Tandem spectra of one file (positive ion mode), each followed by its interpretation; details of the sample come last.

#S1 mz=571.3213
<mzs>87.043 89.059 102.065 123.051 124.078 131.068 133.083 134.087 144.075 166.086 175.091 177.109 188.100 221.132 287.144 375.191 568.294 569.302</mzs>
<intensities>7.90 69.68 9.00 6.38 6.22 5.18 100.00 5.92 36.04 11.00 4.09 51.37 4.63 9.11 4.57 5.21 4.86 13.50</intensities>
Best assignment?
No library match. Formula: undetermined. Small ions: 89.059 C4H9O2+, 87.043 C4H7O2+. Often a marker: 89.059 (polyethylene glycol unit); isomers are possible. RT 274 s.

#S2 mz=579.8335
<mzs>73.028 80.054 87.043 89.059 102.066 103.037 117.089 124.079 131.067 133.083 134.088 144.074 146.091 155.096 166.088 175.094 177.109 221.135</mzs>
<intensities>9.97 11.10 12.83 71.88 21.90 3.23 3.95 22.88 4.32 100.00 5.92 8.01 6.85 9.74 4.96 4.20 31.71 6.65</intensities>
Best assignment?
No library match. Formula: undetermined. Small ions: 89.059 C4H9O2+, 87.043 C4H7O2+, 73.028 C3H5O2+. Often a marker: 89.059 (polyethylene glycol unit); isomers are possible. RT 274 s.

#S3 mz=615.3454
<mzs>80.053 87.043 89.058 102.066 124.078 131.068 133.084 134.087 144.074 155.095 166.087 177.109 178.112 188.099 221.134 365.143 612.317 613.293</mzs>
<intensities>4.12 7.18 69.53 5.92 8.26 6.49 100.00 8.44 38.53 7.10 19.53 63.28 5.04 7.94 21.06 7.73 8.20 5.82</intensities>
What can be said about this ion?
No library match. Formula: undetermined. Small ions: 89.058 C4H9O2+, 87.043 C4H7O2+. Often a marker: 89.058 (polyethylene glycol unit); isomers are possible. RT 277 s.

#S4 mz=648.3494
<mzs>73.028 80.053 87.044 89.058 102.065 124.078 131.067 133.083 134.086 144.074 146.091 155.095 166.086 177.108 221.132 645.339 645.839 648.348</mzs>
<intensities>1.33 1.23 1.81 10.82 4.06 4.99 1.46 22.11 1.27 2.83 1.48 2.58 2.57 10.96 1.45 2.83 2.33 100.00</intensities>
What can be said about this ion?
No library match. Formula: undetermined. Small ions: 146.091 C5H12N3O2+, 87.044 C4H7O2+, 73.028 C3H5O2+. RT 280 s.

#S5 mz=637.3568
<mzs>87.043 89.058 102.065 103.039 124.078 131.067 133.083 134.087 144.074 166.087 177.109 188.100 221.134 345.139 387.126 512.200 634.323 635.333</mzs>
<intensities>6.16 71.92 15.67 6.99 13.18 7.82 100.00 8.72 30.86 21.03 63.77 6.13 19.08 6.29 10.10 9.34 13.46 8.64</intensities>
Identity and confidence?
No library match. Formula: undetermined. Small ions: 103.039 C4H7O3+, 102.065 C3H8N3O+, 89.058 C4H9O2+, 87.043 C4H7O2+. Often a marker: 89.058 (polyethylene glycol unit); isomers are possible. RT 280 s.

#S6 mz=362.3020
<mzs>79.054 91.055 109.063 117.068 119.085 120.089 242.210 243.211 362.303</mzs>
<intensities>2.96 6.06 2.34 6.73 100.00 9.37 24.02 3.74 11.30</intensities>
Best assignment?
Likely formula C23H40NO2 ([M]+, ion C23H40NO2+). Confidence 0.73. RT 338 s.
Peak assignments: 362.303 precursor; 242.210 C14H28NO2+; 119.085 C9H11+; 117.068 C9H9+; 91.055 C7H7+

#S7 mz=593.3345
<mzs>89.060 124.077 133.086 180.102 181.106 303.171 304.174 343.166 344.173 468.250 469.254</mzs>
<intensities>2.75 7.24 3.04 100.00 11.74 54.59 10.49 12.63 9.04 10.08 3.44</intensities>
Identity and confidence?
Tentatively Urobilinogen, CCC1=C(C)C(Cc2[nH]c(Cc3[nH]c(CC4NC(=O)C(C)=C4CC)c(C)c3CCC(=O)O)c(CCC(=O)O)c2C)NC1=O (C33H44N4O6, [M+H]+). Likely class: Tetrapyrroles and derivatives. Confidence 0.65. RT 348 s.
Ranked candidates for C33H44N4O6 [M+H]+: Urobilinogen, CCC1=C(C)C(Cc2[nH]c(Cc3[nH]c(CC4NC(=O)C(C)=C4CC)c(C)c3CCC(=O)O)c(CCC(=O)O)c2C)NC1=O 65%; CCC1=C(C)C(Cc2[nH]c(Cc3[nH]c(CC4NC(=O)C(CC)=C4C)c(C)c3CCC(=O)O)c(CCC(=O)O)c2C)NC1=O 6%; other 29%
Peak assignments: 303.171 C17H23N2O3+; 180.102 C10H14NO2+; 124.077 C7H10NO+

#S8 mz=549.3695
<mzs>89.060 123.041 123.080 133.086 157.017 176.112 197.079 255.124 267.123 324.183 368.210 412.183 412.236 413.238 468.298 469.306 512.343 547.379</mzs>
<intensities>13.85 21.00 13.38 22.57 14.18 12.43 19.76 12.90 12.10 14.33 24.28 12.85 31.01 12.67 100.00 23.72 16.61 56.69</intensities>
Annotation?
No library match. Formula: undetermined. Small ions: 89.060 C4H9O2+. RT 364 s.

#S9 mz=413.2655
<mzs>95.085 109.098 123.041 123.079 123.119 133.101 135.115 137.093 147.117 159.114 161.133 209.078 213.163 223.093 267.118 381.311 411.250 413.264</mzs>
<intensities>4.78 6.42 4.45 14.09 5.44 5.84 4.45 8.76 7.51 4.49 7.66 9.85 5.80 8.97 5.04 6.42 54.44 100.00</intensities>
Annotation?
Best ion formula, uncertain: C24H38NaO4+. A better scan would help confirm this. Confidence 0.83. RT 370 s.
Ranked candidates for C24H38O4 [M+Na]+: Apocholic acid, CC(CCC(=O)O)C1CCC2=C3CCC4CC(O)CCC4(C)C3CC(O)C21C 19%; other 81%
Peak assignments: 413.264 precursor; 223.093 C10H16NaO4+; 209.078 C9H14NaO4+; 161.133 C12H17+; 147.117 C11H15+; 137.093 C7H14NaO+; 133.101 C10H13+; 123.041 C5H8NaO2+; 95.085 C7H11+

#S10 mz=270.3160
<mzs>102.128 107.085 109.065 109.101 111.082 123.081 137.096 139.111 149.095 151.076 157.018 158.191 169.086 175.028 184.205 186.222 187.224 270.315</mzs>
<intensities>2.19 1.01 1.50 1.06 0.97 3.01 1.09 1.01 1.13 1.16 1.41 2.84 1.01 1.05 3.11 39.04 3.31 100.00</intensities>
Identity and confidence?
Best ion formula, uncertain: C18H40N+. A better scan would help confirm this. Confidence 0.83. RT 402 s.
Peak assignments: 270.315 precursor; 186.222 C12H28N+ (C6H12 lost); 184.205 C12H26N+ (C6H14 lost); 158.191 C10H24N+; 102.128 C6H16N+

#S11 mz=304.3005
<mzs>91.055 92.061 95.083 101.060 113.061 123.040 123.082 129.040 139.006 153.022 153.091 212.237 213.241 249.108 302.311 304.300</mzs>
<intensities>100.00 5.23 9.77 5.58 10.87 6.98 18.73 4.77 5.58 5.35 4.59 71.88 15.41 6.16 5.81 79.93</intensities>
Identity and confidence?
[M]+ of C21H38N: Benzododecinium, CCCCCCCCCCCC[N+](C)(C)Cc1ccccc1, or an isomer much like it. Likely class: Benzene and substituted derivatives. A better scan would help confirm this. Confidence 0.90. RT 418 s.
Ranked candidates for C21H38N [M]+: Benzododecinium, CCCCCCCCCCCC[N+](C)(C)Cc1ccccc1 90%; other 10%
Peak assignments: 304.300 precursor; 212.237 C14H30N+ (C7H8 lost); 91.055 C7H7+

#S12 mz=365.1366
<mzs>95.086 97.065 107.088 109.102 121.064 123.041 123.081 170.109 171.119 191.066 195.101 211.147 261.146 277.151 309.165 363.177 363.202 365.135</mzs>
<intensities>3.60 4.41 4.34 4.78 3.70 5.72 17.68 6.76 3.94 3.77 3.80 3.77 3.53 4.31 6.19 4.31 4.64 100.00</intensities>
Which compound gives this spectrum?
Best ion formula, uncertain: C20H22NaO5+. Confidence 0.54. RT 428 s.
Ranked candidates for C20H22O5 [M+Na]+: COc1ccc(C2CC(=O)c3c(oc(C(=O)OC(C)C)c3C)C2)cc1 10%; CCOc1cc2c(cc1OCC)C(c1ccc(OC)cc1)OC(=O)C2 8%; other 82%
Peak assignments: 365.135 precursor; 195.101 C11H15O3+; 123.081 C8H11O+; 123.041 C5H8NaO2+; 109.102 C8H13+; 97.065 C6H9O+; 95.086 C7H11+

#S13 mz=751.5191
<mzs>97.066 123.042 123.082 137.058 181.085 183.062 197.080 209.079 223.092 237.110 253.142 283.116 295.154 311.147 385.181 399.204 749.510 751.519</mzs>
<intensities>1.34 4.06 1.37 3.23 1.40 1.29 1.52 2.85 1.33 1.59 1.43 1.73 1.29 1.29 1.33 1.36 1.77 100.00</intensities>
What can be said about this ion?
Best ion formula, uncertain: C37H76NaO13+. Another ion of the same compound would help confirm this. Confidence 0.62. RT 455 s.
Peak assignments: 751.519 precursor; 399.204 C20H31O8+; 197.080 C10H13O4+; 181.085 C10H13O3+; 97.066 C6H9O+

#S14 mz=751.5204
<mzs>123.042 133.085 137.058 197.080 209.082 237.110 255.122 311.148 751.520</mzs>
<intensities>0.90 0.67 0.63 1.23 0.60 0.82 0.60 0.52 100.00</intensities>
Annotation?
Best ion formula, uncertain: C37H76NaO13+. Another ion of the same compound would help confirm this. Confidence 0.67. RT 461 s.
Peak assignments: 751.520 precursor; 209.082 C11H13O4+; 133.085 C6H13O3+

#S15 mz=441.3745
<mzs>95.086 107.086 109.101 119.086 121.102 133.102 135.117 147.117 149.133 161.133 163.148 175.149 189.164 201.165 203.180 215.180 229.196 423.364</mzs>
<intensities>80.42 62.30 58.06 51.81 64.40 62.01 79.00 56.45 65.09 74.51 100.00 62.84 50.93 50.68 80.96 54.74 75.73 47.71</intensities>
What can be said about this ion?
Best ion formula, uncertain: C30H49O2+. A better scan would help confirm this. Confidence 0.89. RT 465 s.
Peak assignments: 423.364 C30H47O+ (H2O lost); 229.196 C17H25+; 215.180 C16H23+; 203.180 C15H23+; 201.165 C15H21+; 189.164 C14H21+; 175.149 C13H19+; 163.148 C12H19+; 161.133 C12H17+; 149.133 C11H17+; 147.117 C11H15+; 135.117 C10H15+; 133.102 C10H13+; 121.102 C9H13+; 119.086 C9H11+; 109.101 C8H13+; 107.086 C8H11+; 95.086 C7H11+

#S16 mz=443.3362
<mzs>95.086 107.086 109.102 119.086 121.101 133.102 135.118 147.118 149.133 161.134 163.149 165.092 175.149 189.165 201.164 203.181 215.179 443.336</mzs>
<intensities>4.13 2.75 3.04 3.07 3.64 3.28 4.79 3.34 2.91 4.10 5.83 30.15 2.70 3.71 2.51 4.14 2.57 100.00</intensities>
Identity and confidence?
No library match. Candidate ion formulas, none certain: C25H47O6+, score 0.62. Top candidate: [M+H]+ of C25H46O6. Under C25H47O6+: assigned ions: 215.179 C16H23+, 203.181 C15H23+, 201.164 C15H21+, 189.165 C14H21+, 175.149 C13H19+, 165.092 C10H13O2+, 163.149 C12H19+, 149.133 C11H17+, 147.118 C11H15+, 135.118 C10H15+, 133.102 C10H13+, 121.101 C9H13+, 119.086 C9H11+, 109.102 C8H13+, 107.086 C8H11+, 95.086 C7H11+. RT 469 s.

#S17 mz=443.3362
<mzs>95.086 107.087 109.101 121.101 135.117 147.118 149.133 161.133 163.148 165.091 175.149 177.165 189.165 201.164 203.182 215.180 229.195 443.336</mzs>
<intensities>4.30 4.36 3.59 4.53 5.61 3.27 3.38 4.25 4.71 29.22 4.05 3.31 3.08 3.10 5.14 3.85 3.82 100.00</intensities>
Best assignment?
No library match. Candidate ion formulas, none certain: C25H47O6+, score 0.65. Top candidate: [M+H]+ of C25H46O6. Under C25H47O6+: peaks explained: 229.195 C17H25+, 215.180 C16H23+, 201.164 C15H21+, 189.165 C14H21+, 177.165 C13H21+, 175.149 C13H19+, 165.091 C10H13O2+, 163.148 C12H19+, 161.133 C12H17+, 149.133 C11H17+, 147.118 C11H15+, 135.117 C10H15+, 121.101 C9H13+, 109.101 C8H13+, 107.087 C8H11+, 95.086 C7H11+. RT 470 s.

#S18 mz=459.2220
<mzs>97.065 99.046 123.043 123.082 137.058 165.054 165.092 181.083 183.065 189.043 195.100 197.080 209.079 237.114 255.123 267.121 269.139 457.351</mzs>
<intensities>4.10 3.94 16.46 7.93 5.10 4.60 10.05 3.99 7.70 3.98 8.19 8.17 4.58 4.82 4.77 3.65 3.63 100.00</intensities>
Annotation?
Best ion formula, uncertain: C20H36NaO10+. Another ion of the same compound would help confirm this. Much of the strong signal is not assigned to this ion. RT 477 s.

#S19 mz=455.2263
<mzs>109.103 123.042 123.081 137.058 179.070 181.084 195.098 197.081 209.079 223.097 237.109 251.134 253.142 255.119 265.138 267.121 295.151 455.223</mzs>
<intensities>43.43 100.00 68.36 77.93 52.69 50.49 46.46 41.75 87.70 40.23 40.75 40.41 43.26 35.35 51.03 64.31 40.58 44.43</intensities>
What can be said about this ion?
Likely formula C21H36O9 ([M+Na]+, ion C21H36NaO9+). A better scan would help confirm this. Confidence 0.83. RT 482 s.
Peak assignments: 455.223 precursor; 295.151 C14H24NaO5+; 255.119 C11H20NaO5+; 237.109 C11H18NaO4+; 223.097 C12H15O4+; 197.081 C10H13O4+; 195.098 C9H16NaO3+; 181.084 C8H14NaO3+; 123.081 C8H11O+; 123.042 C5H8NaO2+

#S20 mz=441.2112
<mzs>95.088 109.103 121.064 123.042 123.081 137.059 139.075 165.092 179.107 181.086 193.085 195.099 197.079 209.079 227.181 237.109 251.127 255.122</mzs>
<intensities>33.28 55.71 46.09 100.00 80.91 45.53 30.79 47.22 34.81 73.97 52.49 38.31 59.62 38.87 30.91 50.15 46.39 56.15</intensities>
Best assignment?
Likely formula C20H34O9 ([M+Na]+, ion C20H34NaO9+). A better scan would help confirm this. Confidence 0.81. RT 483 s.
Peak assignments: 237.109 C11H18NaO4+; 227.181 C17H23+; 209.079 C9H14NaO4+; 197.079 C8H14NaO4+; 195.099 C9H16NaO3+; 181.086 C10H13O3+; 179.107 C11H15O2+; 165.092 C10H13O2+; 139.075 C8H11O2+; 137.059 C8H9O2+; 123.081 C8H11O+; 123.042 C5H8NaO2+

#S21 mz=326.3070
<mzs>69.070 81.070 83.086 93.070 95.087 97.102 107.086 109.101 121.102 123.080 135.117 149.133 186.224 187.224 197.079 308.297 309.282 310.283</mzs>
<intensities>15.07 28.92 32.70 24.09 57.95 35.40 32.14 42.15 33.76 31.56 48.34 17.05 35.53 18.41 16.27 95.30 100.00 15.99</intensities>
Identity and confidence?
The ion is C20H40NO2+. Likely class: Organonitrogen compounds. Confidence 1.00. RT 485 s.
Peak assignments: 308.297 C20H38NO+ (H2O lost); 149.133 C11H17+; 135.117 C10H15+; 123.080 C8H11O+; 121.102 C9H13+; 109.101 C8H13+; 107.086 C8H11+; 97.102 C7H13+; 95.087 C7H11+; 93.070 C7H9+; 83.086 C6H11+; 81.070 C6H9+; 69.070 C5H9+

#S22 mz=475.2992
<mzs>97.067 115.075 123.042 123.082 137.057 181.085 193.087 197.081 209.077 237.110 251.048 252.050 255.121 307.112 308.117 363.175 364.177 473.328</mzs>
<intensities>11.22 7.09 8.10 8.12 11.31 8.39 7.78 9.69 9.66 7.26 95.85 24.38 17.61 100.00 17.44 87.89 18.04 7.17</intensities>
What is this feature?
Tentatively bis(2,4-ditert-butylphenyl) hydrogen phosphate, CC(C)(C)c1ccc(OP(=O)(O)Oc2ccc(C(C)(C)C)cc2C(C)(C)C)c(C(C)(C)C)c1 (C28H43O4P, [M+H]+). Likely class: Organic phosphoric acids and derivatives. Confidence 0.66. RT 503 s.
Ranked candidates for C28H43O4P [M+H]+: bis(2,4-ditert-butylphenyl) hydrogen phosphate, CC(C)(C)c1ccc(OP(=O)(O)Oc2ccc(C(C)(C)C)cc2C(C)(C)C)c(C(C)(C)C)c1 66%; other 34%
Peak assignments: 363.175 C20H28O4P+; 307.112 C16H20O4P+

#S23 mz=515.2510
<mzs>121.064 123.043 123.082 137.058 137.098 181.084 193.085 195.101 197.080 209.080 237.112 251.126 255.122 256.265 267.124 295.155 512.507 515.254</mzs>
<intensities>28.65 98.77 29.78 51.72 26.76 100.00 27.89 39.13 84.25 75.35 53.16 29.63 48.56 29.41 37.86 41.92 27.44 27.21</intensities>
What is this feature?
Best ion formula, uncertain: C21H35N6O9+. The call may need more than this one scan. Confidence 0.56. RT 582 s.
Peak assignments: 295.155 C16H23O5+; 193.085 C11H13O3+; 181.084 C6H9N6O+; 123.043 C7H7O2+; 121.064 C8H9O+

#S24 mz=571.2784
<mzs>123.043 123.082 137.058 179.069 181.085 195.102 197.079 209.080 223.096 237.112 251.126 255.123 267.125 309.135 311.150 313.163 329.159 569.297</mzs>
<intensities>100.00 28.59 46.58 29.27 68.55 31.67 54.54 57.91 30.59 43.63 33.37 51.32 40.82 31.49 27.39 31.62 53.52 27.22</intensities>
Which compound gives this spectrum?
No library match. Formula: undetermined. Small ions: 123.082 C8H11O+. RT 585 s.

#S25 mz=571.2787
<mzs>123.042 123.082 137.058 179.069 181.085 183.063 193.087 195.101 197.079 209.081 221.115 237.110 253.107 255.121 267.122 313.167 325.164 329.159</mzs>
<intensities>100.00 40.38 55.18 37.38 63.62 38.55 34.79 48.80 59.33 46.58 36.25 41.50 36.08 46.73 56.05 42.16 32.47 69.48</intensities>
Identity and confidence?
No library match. Formula: undetermined. Small ions: 123.082 C8H11O+. RT 593 s.

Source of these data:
Organism or sample type: Homo sapiens
Acquired on: maXis
Preparation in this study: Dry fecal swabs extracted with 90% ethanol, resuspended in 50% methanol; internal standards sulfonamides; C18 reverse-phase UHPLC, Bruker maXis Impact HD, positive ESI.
Sample metadata: material: feces (swab extract); extract: 90% ethanol, resuspended in 50% methanol; method: C18 RP-UHPLC, positive ESI, Bruker maXis Impact HD
Project: feeding study
Keywords: human, fecal, swab wash test
